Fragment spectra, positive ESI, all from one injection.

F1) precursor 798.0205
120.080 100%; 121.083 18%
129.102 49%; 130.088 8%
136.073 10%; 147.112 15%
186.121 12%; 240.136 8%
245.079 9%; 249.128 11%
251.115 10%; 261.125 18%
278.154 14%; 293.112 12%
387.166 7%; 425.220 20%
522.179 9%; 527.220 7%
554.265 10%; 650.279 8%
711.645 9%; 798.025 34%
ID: Small ions: 147.112 C6H15N2O2+. No formula scored well. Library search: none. It comes off at 4.6 min.

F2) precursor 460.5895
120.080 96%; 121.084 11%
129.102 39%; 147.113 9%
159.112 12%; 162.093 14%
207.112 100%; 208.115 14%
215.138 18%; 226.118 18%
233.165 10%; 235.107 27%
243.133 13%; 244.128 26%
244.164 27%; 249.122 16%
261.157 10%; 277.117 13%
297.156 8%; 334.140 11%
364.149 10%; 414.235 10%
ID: Small ions: 120.080 C8H10N+. No formula scored well. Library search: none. It comes off at 4.6 min.

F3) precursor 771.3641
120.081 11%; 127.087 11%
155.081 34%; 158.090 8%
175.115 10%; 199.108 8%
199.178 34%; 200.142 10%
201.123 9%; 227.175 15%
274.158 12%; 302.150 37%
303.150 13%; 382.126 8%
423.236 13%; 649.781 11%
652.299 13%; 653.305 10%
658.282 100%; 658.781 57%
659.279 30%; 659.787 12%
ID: Small ions: 120.081 C8H10N+. No formula scored well. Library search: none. It comes off at 4.7 min.

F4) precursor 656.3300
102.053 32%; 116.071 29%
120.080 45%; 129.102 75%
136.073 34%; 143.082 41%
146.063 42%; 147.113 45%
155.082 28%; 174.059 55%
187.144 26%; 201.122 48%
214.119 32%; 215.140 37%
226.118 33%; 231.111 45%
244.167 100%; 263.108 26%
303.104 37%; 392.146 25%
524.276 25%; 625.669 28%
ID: Small ions: 120.080 C8H10N+, 116.071 C5H10NO2+. No formula scored well. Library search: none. It comes off at 4.9 min.

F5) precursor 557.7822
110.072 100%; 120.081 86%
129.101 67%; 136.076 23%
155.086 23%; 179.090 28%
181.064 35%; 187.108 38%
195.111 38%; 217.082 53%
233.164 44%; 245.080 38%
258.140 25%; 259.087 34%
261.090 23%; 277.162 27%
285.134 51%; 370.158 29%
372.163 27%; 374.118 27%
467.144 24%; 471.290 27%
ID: Small ions: 136.076 C8H10NO+, 120.081 C8H10N+. No formula scored well. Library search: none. It comes off at 5.0 min.

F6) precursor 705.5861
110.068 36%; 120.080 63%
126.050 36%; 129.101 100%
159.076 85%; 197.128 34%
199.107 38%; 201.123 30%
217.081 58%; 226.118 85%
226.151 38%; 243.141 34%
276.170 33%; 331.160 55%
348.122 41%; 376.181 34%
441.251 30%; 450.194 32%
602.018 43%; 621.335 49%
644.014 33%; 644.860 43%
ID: Small ions: 120.080 C8H10N+. No formula scored well. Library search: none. It comes off at 5.0 min.

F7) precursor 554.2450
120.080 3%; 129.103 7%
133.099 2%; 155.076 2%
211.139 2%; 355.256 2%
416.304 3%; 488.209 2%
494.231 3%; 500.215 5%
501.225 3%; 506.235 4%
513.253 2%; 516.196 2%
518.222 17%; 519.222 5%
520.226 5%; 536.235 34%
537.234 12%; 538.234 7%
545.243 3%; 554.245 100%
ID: Neutral losses: H2O to 536.235, 2 H2O to 518.222, 3 H2O to 500.215. Small ions: 120.080 C8H10N+. No formula scored well. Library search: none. It comes off at 5.1 min.

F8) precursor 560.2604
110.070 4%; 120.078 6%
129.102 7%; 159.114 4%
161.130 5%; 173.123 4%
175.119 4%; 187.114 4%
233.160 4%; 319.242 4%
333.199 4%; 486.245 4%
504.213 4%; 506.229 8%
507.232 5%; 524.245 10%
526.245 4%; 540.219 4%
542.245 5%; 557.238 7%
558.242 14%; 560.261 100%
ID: Neutral losses: 3 H2O to 506.229. No formula scored well. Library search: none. It comes off at 5.1 min.

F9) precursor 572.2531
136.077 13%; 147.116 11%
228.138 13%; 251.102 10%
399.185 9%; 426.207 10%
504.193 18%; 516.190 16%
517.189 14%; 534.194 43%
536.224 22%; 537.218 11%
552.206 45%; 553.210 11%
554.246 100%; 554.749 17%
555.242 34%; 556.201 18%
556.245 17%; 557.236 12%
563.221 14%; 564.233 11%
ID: Tentative composition C23H42NO15+. It comes off at 5.2 min.

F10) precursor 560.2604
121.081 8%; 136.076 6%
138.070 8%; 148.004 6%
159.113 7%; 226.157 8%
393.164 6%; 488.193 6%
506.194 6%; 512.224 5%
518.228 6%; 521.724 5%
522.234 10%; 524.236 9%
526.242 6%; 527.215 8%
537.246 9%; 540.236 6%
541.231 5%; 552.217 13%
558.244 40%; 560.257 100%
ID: Neutral losses: 2 H2O to 524.236. Small ions: 136.076 C8H10NO+. No formula scored well. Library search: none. It comes off at 5.3 min.

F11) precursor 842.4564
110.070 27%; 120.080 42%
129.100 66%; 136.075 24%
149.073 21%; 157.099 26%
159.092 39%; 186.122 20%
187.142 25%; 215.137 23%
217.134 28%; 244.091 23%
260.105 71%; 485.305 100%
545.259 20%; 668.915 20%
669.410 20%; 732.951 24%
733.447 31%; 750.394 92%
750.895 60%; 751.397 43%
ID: Small ions: 120.080 C8H10N+. No formula scored well. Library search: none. It comes off at 5.4 min.

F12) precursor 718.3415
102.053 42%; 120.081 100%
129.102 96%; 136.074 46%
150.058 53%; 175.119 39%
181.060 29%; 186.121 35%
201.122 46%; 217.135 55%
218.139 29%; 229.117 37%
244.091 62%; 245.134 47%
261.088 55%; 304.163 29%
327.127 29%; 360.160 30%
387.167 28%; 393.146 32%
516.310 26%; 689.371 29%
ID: Small ions: 120.081 C8H10N+, 102.053 C4H8NO2+. No formula scored well. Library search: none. It comes off at 5.5 min.

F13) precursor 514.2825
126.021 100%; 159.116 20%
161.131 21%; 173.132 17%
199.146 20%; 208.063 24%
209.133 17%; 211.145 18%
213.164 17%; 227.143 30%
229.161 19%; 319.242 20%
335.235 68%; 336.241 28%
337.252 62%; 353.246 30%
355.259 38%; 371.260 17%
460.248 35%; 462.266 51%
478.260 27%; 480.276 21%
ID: Tentative composition C26H44NO7S+. Class: Steroids and steroid derivatives. A better scan would help confirm this. Confidence 0.88. It comes off at 5.5 min.
Peaks:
- 126.021 = C2H8NO3S+
- 159.116 = C12H15+
- 161.131 = C12H17+
- 173.132 = C13H17+
- 199.146 = C15H19+
- 208.063 = C7H14NO4S+
- 209.133 = C16H17+
- 213.164 = C16H21+
- 227.143 = C16H19O+
- 229.161 = C13H25OS+
- 335.235 = C24H31O+
- 353.246 = C24H33O2+
- 371.260 = C21H39O3S+
- 460.248 = C26H38NO4S+ (3 H2O lost)
- 478.260 = C26H40NO5S+ (2 H2O lost)

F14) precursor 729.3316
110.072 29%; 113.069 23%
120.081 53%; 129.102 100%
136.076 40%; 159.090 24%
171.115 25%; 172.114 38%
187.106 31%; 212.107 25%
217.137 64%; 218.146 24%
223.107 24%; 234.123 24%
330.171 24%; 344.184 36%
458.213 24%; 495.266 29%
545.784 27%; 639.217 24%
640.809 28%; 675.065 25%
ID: Small ions: 136.076 C8H10NO+, 120.081 C8H10N+. No formula scored well. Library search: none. It comes off at 5.5 min.

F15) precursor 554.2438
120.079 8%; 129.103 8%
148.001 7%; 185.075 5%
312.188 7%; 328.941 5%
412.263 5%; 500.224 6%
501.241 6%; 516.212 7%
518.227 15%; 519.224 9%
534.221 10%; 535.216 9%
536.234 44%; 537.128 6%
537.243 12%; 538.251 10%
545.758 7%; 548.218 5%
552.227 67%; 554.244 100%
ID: Neutral losses: H2O to 536.234. Formula candidates: C30H34F2N3O5+ (score 0.17, explains 68%); C27H35F3N3O6+ (score 0.17, explains 72%); C27H37N3NaO8+ (score 0.10, explains 68%). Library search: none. It comes off at 5.5 min.

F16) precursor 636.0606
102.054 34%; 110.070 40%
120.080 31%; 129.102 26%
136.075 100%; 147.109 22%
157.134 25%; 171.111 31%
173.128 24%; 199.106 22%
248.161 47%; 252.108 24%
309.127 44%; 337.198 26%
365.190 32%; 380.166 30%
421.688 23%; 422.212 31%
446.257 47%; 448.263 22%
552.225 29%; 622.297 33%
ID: Small ions: 157.134 C8H17N2O+, 120.080 C8H10N+, 102.054 C4H8NO2+. No formula scored well. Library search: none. It comes off at 5.5 min.

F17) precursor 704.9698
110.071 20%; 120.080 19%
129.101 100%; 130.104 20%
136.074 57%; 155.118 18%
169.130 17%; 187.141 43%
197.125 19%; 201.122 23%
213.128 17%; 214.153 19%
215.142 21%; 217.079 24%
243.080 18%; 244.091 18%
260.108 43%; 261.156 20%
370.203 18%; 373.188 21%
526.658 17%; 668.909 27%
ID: Small ions: 155.118 C8H15N2O+, 120.080 C8H10N+. No formula scored well. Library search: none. It comes off at 5.6 min.

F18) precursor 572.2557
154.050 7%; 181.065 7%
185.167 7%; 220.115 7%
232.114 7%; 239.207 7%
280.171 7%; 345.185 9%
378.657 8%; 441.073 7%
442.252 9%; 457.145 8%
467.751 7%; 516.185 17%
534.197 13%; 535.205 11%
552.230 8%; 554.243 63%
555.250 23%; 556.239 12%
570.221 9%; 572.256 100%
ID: Neutral losses: H2O to 554.243. No formula scored well. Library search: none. It comes off at 5.7 min.

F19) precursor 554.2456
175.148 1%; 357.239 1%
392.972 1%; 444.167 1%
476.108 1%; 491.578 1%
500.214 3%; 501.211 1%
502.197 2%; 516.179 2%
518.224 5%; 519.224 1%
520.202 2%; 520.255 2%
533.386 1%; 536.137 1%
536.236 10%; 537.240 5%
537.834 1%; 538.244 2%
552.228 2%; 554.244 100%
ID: Neutral losses: H2O to 536.236, H2S to 520.255, 2 H2O to 518.224, 3 H2O to 500.214. Formula candidates: C27H37N3NaO8+ (score 0.15, explains 59%). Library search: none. It comes off at 5.7 min.

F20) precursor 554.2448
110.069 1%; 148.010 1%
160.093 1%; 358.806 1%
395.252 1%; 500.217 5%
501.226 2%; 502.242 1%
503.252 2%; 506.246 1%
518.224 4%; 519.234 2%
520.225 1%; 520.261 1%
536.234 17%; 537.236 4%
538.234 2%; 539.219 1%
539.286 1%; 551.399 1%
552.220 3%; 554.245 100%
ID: Neutral losses: H2O to 536.234, 2 H2O to 518.224. No formula scored well. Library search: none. It comes off at 5.7 min.

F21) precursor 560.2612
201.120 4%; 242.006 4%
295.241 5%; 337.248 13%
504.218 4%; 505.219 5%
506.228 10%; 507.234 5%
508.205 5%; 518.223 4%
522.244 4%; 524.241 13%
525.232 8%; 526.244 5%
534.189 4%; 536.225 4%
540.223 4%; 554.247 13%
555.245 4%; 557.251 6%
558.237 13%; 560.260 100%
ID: Neutral losses: 2 H2O to 524.241, 3 H2O to 506.228. No formula scored well. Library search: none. It comes off at 5.8 min.

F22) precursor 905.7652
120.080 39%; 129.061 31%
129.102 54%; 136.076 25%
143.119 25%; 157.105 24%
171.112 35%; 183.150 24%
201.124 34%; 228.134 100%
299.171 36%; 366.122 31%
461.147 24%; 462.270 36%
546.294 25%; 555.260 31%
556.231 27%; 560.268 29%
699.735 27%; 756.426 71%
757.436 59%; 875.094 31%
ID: Small ions: 136.076 C8H10NO+, 120.080 C8H10N+. No formula scored well. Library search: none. It comes off at 5.9 min.

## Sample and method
Source: Mus musculus
Instrument: maXis
Preparation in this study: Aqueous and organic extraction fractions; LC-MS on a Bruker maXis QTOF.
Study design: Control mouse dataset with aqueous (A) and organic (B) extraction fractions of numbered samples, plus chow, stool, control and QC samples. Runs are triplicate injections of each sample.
Extract: aqueous
Dataset: Mouse dataset
Keywords: Mouse
